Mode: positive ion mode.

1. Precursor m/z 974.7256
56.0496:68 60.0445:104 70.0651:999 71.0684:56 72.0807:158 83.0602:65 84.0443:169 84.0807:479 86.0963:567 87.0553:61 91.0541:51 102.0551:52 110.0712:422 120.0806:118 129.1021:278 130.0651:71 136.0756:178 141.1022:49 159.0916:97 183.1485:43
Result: By mass alone: 159.0916 C10H11N2+, 130.0651 C9H8N+, 120.0806 C8H10N+, 102.0551 C4H8NO2+, 91.0541 C7H7+, 87.0553 C3H7N2O+, 86.0963 C5H12N+, 84.0807 C5H10N+, 84.0443 C4H6NO+, 83.0602 C4H7N2+, 72.0807 C4H10N+, 70.0651 C4H8N+, 60.0445 C2H6NO+, 56.0496 C3H6N+. Often a marker: 86.0963 (leucine or isoleucine immonium), 84.0807 (lysine or pipecolate immonium), 84.0443 (glutamate or glutamine fragment); isomers are possible. No confident formula. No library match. RT 4.9 min.

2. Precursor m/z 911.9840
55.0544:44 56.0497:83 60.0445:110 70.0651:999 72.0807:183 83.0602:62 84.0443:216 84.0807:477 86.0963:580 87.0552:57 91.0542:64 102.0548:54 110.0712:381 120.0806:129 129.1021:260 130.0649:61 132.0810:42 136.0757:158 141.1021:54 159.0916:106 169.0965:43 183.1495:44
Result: By mass alone: 159.0916 C10H11N2+, 130.0649 C9H8N+, 120.0806 C8H10N+, 102.0548 C4H8NO2+, 91.0542 C7H7+, 87.0552 C3H7N2O+, 86.0963 C5H12N+, 84.0807 C5H10N+, 84.0443 C4H6NO+, 83.0602 C4H7N2+, 72.0807 C4H10N+, 70.0651 C4H8N+, 60.0445 C2H6NO+, 56.0497 C3H6N+. Often a marker: 86.0963 (leucine or isoleucine immonium), 84.0807 (lysine or pipecolate immonium), 84.0443 (glutamate or glutamine fragment); isomers are possible. No confident formula. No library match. RT 4.9 min.

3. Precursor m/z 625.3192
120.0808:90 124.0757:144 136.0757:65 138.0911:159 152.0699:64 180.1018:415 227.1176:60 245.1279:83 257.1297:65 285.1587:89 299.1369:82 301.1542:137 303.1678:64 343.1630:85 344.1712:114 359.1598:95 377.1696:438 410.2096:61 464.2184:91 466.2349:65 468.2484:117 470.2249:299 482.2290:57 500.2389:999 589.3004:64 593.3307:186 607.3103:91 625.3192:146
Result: C33H45N4O8+; most likely C33H44N4O8 as [M+H]+. No structure assigned. A better scan would help confirm this. Estimated probability 0.85. RT 5.0 min.
Annotated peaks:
120.0808 = C8H10N+
124.0757 = C7H10NO+
136.0757 = C8H10NO+
138.0911 = C8H12NO+
152.0699 = C8H10NO2+
180.1018 = C10H14NO2+
227.1176 = C14H15N2O+
245.1279 = C14H17N2O2+
257.1297 = C15H17N2O2+
285.1587 = C17H21N2O2+
301.1542 = C17H21N2O3+
344.1712 = C16H26NO7+
359.1598 = C19H23N2O5+
377.1696 = C19H25N2O6+
464.2184 = C26H30N3O5+ (C7H15NO3 lost)
468.2484 = C26H34N3O5+ (C7H11NO3 lost)
482.2290 = C26H32N3O6+ (C7H13NO2 lost)
500.2389 = C26H34N3O7+ (C7H11NO lost)
589.3004 = C33H41N4O6+ (2 H2O lost)
607.3103 = C33H43N4O7+ (H2O lost)
625.3192 = precursor

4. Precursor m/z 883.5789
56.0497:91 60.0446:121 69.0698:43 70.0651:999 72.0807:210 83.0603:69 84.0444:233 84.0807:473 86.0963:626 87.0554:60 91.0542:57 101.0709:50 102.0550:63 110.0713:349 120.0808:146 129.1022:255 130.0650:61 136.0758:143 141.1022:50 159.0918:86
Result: By mass alone: 159.0918 C10H11N2+, 136.0758 C8H10NO+, 130.0650 C9H8N+, 120.0808 C8H10N+, 102.0550 C4H8NO2+, 91.0542 C7H7+, 87.0554 C3H7N2O+, 86.0963 C5H12N+, 84.0807 C5H10N+, 84.0444 C4H6NO+, 83.0603 C4H7N2+, 72.0807 C4H10N+, 70.0651 C4H8N+, 60.0446 C2H6NO+, 56.0497 C3H6N+. Often a marker: 86.0963 (leucine or isoleucine immonium), 84.0807 (lysine or pipecolate immonium), 84.0444 (glutamate or glutamine fragment); isomers are possible. No confident formula. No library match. RT 5.0 min.

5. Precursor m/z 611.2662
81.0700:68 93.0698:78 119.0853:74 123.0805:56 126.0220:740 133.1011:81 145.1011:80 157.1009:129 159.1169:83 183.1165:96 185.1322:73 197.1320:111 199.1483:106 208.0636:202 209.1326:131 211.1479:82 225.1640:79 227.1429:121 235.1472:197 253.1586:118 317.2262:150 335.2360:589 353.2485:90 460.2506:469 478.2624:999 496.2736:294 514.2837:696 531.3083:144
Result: C26H47N2O10S2+; most likely C26H43NO10S2 as [M+NH4]+. No structure assigned. Estimated probability 0.85. RT 5.0 min.
Possible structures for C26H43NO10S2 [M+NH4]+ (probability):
CC(CCC(=O)NCCS(=O)(=O)O)C1CCC2C3C(=O)CC4CC(OS(=O)(=O)O)CCC4(C)C3CC(O)C12C (in silico), p=6%
CC(CCC(=O)NCCS(=O)(=O)O)C1CCC2C3C(OS(=O)(=O)O)CC4CC(=O)CCC4(C)C3CC(O)C12C (in silico), p=4%
other, p=90%
Annotated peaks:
81.0700 = C6H9+
93.0698 = C7H9+
119.0853 = C9H11+
123.0805 = C8H11O+
126.0220 = C2H8NO3S+
133.1011 = C10H13+
145.1011 = C11H13+
157.1009 = C12H13+
159.1169 = C12H15+
183.1165 = C14H15+
185.1322 = C14H17+
197.1320 = C15H17+
199.1483 = C15H19+
208.0636 = C7H14NO4S+
211.1479 = C16H19+
225.1640 = C17H21+
227.1429 = C16H19O+
460.2506 = C23H40O7S+•
496.2736 = C23H46NO6S2+ (C3HNO4 lost)
514.2837 = C26H44NO7S+ (H3NO3S lost)
531.3083 = C26H47N2O7S+ (SO3 lost)

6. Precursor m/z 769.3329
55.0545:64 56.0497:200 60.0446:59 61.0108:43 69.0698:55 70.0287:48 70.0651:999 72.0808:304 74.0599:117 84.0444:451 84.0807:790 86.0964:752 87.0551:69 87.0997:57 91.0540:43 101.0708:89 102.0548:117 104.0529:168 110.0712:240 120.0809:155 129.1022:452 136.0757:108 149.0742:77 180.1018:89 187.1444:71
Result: By mass alone: 136.0757 C8H10NO+, 120.0809 C8H10N+, 102.0548 C4H8NO2+, 101.0708 C4H9N2O+, 87.0551 C3H7N2O+, 86.0964 C5H12N+, 84.0807 C5H10N+, 84.0444 C4H6NO+, 74.0599 C3H8NO+, 72.0808 C4H10N+, 70.0651 C4H8N+, 69.0698 C5H9+, 60.0446 C2H6NO+, 56.0497 C3H6N+, 55.0545 C4H7+. Often a marker: 120.0809 (phenylalanine immonium), 86.0964 (leucine or isoleucine immonium), 84.0807 (lysine or pipecolate immonium); isomers are possible. No confident formula. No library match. RT 5.0 min.

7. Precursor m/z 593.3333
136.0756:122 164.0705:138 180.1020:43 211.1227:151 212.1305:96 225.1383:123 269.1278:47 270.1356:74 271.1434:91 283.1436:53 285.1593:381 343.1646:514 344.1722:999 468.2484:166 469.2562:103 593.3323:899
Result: C33H45N4O6+; most likely C33H44N4O6 as [M+H]+. No structure assigned. Estimated probability 0.74. RT 5.0 min.
Possible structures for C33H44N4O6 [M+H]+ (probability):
CCC1=C(C)C(CC2=NC(=Cc3[nH]c(CC4NC(=O)C(C)C4CC)c(C)c3CCC(=O)O)C(CCC(=O)O)=C2C)NC1=O (in silico), p=17%
other, p=83%
Annotated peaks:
136.0756 = C8H10NO+
164.0705 = C9H10NO2+
180.1020 = C10H14NO2+
211.1227 = C14H15N2+
225.1383 = C15H17N2+
269.1278 = C16H17N2O2+
271.1434 = C16H19N2O2+
283.1436 = C17H19N2O2+
285.1593 = C17H21N2O2+
343.1646 = C19H23N2O4+
344.1722 = C19H24N2O4+•
468.2484 = C26H34N3O5+ (C7H11NO lost)
469.2562 = C28H37O6+ (C5H8N4 lost)
593.3323 = precursor

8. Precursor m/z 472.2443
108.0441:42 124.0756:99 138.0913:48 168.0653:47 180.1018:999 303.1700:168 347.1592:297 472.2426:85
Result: Tentative composition C25H34N3O6+. A better scan would help confirm this. Estimated probability 0.57. RT 5.0 min.
Annotated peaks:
108.0441 = C6H6NO+
124.0756 = C7H10NO+
138.0913 = C8H12NO+
168.0653 = C8H10NO3+
180.1018 = C10H14NO2+
303.1700 = C17H23N2O3+ (C8H11NO3 lost)
347.1592 = C18H23N2O5+ (C7H11NO lost)
472.2426 = precursor

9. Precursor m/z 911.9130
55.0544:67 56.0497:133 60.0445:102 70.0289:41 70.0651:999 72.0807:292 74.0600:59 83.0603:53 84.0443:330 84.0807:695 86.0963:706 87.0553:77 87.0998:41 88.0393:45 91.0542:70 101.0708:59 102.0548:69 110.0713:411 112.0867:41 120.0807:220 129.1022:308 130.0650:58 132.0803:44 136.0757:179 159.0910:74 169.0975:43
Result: By mass alone: 159.0910 C10H11N2+, 130.0650 C9H8N+, 120.0807 C8H10N+, 102.0548 C4H8NO2+, 101.0708 C4H9N2O+, 91.0542 C7H7+, 87.0553 C3H7N2O+, 86.0963 C5H12N+, 84.0807 C5H10N+, 84.0443 C4H6NO+, 83.0603 C4H7N2+, 74.0600 C3H8NO+, 72.0807 C4H10N+, 70.0651 C4H8N+, 60.0445 C2H6NO+, 56.0497 C3H6N+, 55.0544 C4H7+. Often a marker: 120.0807 (phenylalanine immonium), 86.0963 (leucine or isoleucine immonium), 84.0807 (lysine or pipecolate immonium); isomers are possible. No confident formula. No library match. RT 5.1 min.

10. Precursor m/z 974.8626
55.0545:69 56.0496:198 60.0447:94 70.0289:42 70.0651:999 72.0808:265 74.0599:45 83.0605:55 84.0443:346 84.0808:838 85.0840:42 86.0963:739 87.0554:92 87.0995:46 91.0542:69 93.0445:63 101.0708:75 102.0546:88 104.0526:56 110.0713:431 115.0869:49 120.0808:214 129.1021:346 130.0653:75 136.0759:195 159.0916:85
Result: By mass alone: 159.0916 C10H11N2+, 136.0759 C8H10NO+, 130.0653 C9H8N+, 120.0808 C8H10N+, 102.0546 C4H8NO2+, 101.0708 C4H9N2O+, 93.0445 C5H5N2+, 91.0542 C7H7+, 87.0554 C3H7N2O+, 86.0963 C5H12N+, 84.0808 C5H10N+, 84.0443 C4H6NO+, 83.0605 C4H7N2+, 72.0808 C4H10N+, 70.0651 C4H8N+, 60.0447 C2H6NO+, 56.0496 C3H6N+, 55.0545 C4H7+. Often a marker: 136.0759 (tyrosine immonium), 120.0808 (phenylalanine immonium), 86.0963 (leucine or isoleucine immonium); isomers are possible. No confident formula. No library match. RT 5.1 min.

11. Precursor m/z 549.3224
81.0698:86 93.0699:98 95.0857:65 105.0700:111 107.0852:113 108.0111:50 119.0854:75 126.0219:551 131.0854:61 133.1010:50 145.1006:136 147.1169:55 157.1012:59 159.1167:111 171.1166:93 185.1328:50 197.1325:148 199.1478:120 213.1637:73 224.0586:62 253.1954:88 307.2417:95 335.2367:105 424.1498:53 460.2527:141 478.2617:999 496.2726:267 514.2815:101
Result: Tentatively CC(CC(O)C(=O)NCCS(=O)(=O)O)C1CCC2C3C(O)CC4CC(O)CCC4(C)C3CC(O)C12C or a related isomer (C26H45NO8S, [M+NH4]+). Estimated probability 0.51. RT 5.1 min.
Possible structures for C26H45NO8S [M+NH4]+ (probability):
CC(CC(O)C(=O)NCCS(=O)(=O)O)C1CCC2C3C(O)CC4CC(O)CCC4(C)C3CC(O)C12C, p=25%
CC(CC(O)C(=O)NCCS(=O)(=O)O)C1CC(O)C2C3C(O)CC4CC(O)CCC4(C)C3CCC12C, p=7%
other, p=68%
Annotated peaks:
81.0698 = C6H9+
93.0699 = C7H9+
95.0857 = C7H11+
105.0700 = C8H9+
107.0852 = C8H11+
108.0111 = C2H6NO2S+
119.0854 = C9H11+
126.0219 = C2H8NO3S+
131.0854 = C10H11+
133.1010 = C10H13+
145.1006 = C11H13+
147.1169 = C11H15+
157.1012 = C12H13+
159.1167 = C12H15+
171.1166 = C13H15+
185.1328 = C14H17+
197.1325 = C15H17+
199.1478 = C15H19+
213.1637 = C16H21+
224.0586 = C7H14NO5S+
253.1954 = C19H25+
460.2527 = C26H38NO4S+ (H11NO4 lost)
478.2617 = C26H40NO5S+ (H9NO3 lost)
496.2726 = C26H42NO6S+ (2 H2O + NH3 lost)
514.2815 = C26H44NO7S+ (H2O + NH3 lost)

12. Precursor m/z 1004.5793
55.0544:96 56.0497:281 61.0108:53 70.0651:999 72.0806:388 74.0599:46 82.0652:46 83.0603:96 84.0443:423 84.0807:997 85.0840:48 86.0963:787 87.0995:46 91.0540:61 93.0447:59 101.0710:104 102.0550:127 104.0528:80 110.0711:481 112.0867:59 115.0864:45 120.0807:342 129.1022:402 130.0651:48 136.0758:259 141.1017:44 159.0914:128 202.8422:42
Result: By mass alone: 159.0914 C10H11N2+, 136.0758 C8H10NO+, 120.0807 C8H10N+, 112.0867 C5H10N3+, 102.0550 C4H8NO2+, 101.0710 C4H9N2O+, 93.0447 C5H5N2+, 91.0540 C7H7+, 86.0963 C5H12N+, 84.0807 C5H10N+, 84.0443 C4H6NO+, 83.0603 C4H7N2+, 72.0806 C4H10N+, 70.0651 C4H8N+, 56.0497 C3H6N+, 55.0544 C4H7+. Often a marker: 136.0758 (tyrosine immonium), 120.0807 (phenylalanine immonium), 86.0963 (leucine or isoleucine immonium); isomers are possible. No confident formula. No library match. RT 5.1 min.

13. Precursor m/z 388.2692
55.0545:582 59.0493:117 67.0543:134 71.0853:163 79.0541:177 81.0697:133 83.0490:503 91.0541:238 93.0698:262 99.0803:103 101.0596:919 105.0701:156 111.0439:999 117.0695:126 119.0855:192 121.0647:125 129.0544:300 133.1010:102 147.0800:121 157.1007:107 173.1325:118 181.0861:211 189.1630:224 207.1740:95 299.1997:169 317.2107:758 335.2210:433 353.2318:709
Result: [M+NH4]+ of C20H34O6; best candidate, uncertain: 6-keto-PGF1a, CCCCCC(O)C=CC1C(O)CC(O)C1CC(=O)CCCCC(=O)O. Estimated probability 0.61. RT 5.1 min.
Possible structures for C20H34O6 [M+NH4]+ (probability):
6-keto-PGF1a, CCCCCC(O)C=CC1C(O)CC(O)C1CC(=O)CCCCC(=O)O, p=61%
CCCCCC(O)C=CC1C(O)CC2OC(C(O)CCCC(=O)O)CC21, p=5%
CCCCCC=CCC(O)C=CC(O)C1CC(O)C(CCCC(=O)O)O1, p=4%
other, p=30%
Annotated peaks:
55.0545 = C4H7+
59.0493 = C3H7O+
67.0543 = C5H7+
71.0853 = C5H11+
79.0541 = C6H7+
81.0697 = C6H9+
83.0490 = C5H7O+
91.0541 = C7H7+
93.0698 = C7H9+
99.0803 = C6H11O+
101.0596 = C5H9O2+
105.0701 = C8H9+
111.0439 = C6H7O2+
117.0695 = C9H9+
119.0855 = C9H11+
121.0647 = C8H9O+
129.0544 = C6H9O3+
133.1010 = C10H13+
147.0800 = C10H11O+
157.1007 = C12H13+
173.1325 = C13H17+
181.0861 = C10H13O3+
189.1630 = C14H21+ (C6H17NO6 lost)
207.1740 = C14H23O+ (C6H15NO5 lost)
299.1997 = C20H27O2+ (H11NO4 lost)
317.2107 = C20H29O3+ (H9NO3 lost)
335.2210 = C20H31O4+ (2 H2O + NH3 lost)
353.2318 = C20H33O5+ (H2O + NH3 lost)

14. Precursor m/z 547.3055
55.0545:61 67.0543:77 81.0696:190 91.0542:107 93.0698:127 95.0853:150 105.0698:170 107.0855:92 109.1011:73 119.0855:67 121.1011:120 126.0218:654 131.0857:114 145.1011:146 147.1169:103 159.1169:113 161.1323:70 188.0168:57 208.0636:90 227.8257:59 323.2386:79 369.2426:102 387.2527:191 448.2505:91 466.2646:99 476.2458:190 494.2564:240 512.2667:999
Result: Tentative composition C26H47N2O8S+. Another ion of the same compound would help confirm this. Estimated probability 0.88. RT 5.2 min.
Annotated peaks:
55.0545 = C4H7+
67.0543 = C5H7+
81.0696 = C6H9+
91.0542 = C7H7+
93.0698 = C7H9+
95.0853 = C7H11+
105.0698 = C8H9+
107.0855 = C8H11+
109.1011 = C8H13+
119.0855 = C9H11+
121.1011 = C9H13+
126.0218 = C2H8NO3S+
131.0857 = C10H11+
145.1011 = C11H13+
147.1169 = C11H15+
159.1169 = C12H15+
161.1323 = C12H17+
188.0168 = C10H6NOS+
208.0636 = C7H14NO4S+
387.2527 = C24H35O4+ (C2H12N2O4S lost)
448.2505 = C25H38NO4S+ (CH9NO4 lost)
466.2646 = C25H40NO5S+ (CH7NO3 lost)
476.2458 = C26H38NO5S+ (H9NO3 lost)
494.2564 = C26H40NO6S+ (2 H2O + NH3 lost)
512.2667 = C26H42NO7S+ (H2O + NH3 lost)

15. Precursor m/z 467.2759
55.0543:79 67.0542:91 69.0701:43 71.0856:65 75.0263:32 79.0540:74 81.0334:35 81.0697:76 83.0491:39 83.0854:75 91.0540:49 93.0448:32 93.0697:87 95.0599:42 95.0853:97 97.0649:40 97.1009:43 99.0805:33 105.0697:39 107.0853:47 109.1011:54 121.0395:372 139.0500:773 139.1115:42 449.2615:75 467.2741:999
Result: Tentative formulas, best first: C24H39N2O7+ 0.65. The first would be C24H38N2O7 as [M+H]+. Under C24H39N2O7+: peaks explained: 449.2615 C24H37N2O6+, 139.1115 C9H15O+, 139.0500 C6H7N2O2+, 121.0395 C6H5N2O+, 109.1011 C8H13+, 107.0853 C8H11+, 105.0697 C8H9+, 99.0805 C6H11O+, 97.1009 C7H13+, 97.0649 C6H9O+, 95.0853 C7H11+, 95.0599 C5H7N2+, 93.0697 C7H9+, 93.0448 C5H5N2+, 91.0540 C7H7+, 83.0854 C6H11+, 83.0491 C5H7O+, 81.0697 C6H9+, 81.0334 C5H5O+, 79.0540 C6H7+, 71.0856 C5H11+, 69.0701 C5H9+, 67.0542 C5H7+, 55.0543 C4H7+. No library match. RT 5.2 min.

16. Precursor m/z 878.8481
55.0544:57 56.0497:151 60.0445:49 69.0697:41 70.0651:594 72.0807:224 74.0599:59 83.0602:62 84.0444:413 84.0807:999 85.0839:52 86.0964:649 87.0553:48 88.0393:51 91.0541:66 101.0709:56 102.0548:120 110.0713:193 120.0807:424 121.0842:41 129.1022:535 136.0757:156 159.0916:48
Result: By mass alone: 120.0807 C8H10N+, 102.0548 C4H8NO2+, 101.0709 C4H9N2O+, 91.0541 C7H7+, 88.0393 C3H6NO2+, 86.0964 C5H12N+, 84.0807 C5H10N+, 84.0444 C4H6NO+, 83.0602 C4H7N2+, 74.0599 C3H8NO+, 72.0807 C4H10N+, 70.0651 C4H8N+, 56.0497 C3H6N+, 55.0544 C4H7+. Often a marker: 120.0807 (phenylalanine immonium), 86.0964 (leucine or isoleucine immonium), 84.0807 (lysine or pipecolate immonium); isomers are possible. No confident formula. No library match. RT 5.2 min.

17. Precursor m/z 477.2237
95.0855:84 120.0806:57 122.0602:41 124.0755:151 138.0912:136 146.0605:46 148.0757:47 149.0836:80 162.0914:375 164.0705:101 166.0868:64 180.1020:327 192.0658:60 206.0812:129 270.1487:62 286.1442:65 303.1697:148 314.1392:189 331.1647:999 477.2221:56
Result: Precursor loses C6H10O4 to 331.1647. By mass alone: 120.0806 C8H10N+, 95.0855 C7H11+. Tentative formulas, best first: C24H33N2O8+ 0.20. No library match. RT 5.2 min.

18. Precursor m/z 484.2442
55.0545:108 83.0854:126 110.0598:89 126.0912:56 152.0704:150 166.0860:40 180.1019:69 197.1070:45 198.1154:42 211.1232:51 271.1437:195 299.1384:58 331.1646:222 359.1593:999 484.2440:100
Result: C26H34N3O6+; most likely C26H33N3O6 as [M+H]+. No structure assigned. Estimated probability 0.87. RT 5.2 min.
Annotated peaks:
55.0545 = C4H7+
83.0854 = C6H11+
110.0598 = C6H8NO+
126.0912 = C7H12NO+
152.0704 = C8H10NO2+
166.0860 = C9H12NO2+
180.1019 = C10H14NO2+
197.1070 = C13H13N2+
211.1232 = C14H15N2+
271.1437 = C16H19N2O2+
299.1384 = C17H19N2O3+ (C9H15NO3 lost)
331.1646 = C18H23N2O4+ (C8H11NO2 lost)
359.1593 = C19H23N2O5+ (C7H11NO lost)
484.2440 = precursor

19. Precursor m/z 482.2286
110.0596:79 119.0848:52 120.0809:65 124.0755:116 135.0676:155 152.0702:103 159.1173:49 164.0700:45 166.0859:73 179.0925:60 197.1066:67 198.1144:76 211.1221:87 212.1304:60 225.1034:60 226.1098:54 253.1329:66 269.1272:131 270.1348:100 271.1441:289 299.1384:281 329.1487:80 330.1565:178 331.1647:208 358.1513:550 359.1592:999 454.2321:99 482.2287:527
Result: By mass alone: 120.0809 C8H10N+, 119.0848 C9H11+. Tentative formulas, best first: C26H32N3O6+ 0.20. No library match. RT 5.3 min.

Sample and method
Source: Mus musculus
MS platform: Q Exactive
Dataset: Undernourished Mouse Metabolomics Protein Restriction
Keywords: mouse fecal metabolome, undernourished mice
